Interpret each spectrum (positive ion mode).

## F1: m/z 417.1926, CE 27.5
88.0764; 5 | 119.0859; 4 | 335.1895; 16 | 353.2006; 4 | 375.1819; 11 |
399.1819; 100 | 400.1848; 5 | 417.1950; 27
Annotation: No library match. Candidate ion formulas, none certain: C24H25N4O3+, score 0.38. Precursor loses H2O to 399.1819, C2H2O to 375.1819.

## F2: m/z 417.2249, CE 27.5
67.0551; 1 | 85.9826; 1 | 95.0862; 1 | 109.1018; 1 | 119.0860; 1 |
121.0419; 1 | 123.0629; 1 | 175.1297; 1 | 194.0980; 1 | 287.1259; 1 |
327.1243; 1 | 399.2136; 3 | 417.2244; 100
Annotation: Likely formula C22H34O6 ([M+Na]+, ion C22H34NaO6+).

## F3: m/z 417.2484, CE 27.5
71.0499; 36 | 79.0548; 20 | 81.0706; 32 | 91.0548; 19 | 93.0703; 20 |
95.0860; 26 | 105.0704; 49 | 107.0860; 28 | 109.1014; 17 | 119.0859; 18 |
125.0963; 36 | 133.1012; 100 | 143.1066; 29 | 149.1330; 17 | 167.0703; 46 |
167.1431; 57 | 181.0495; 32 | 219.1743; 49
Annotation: Likely formula C21H36O8 ([M+H]+, ion C21H37O8+). Confidence 0.80.
Peaks:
  71.0499 C4H7O+
  79.0548 C6H7+
  81.0706 C6H9+
  91.0548 C7H7+
  93.0703 C7H9+
  95.0860 C7H11+
  105.0704 C8H9+
  107.0860 C8H11+
  109.1014 C8H13+
  119.0859 C9H11+
  125.0963 C8H13O+
  133.1012 C10H13+
  143.1066 C8H15O2+
  149.1330 C11H17+
  167.0703 C9H11O3+
  167.1431 C11H19O+
  181.0495 C9H9O4+
  219.1743 C15H23O+
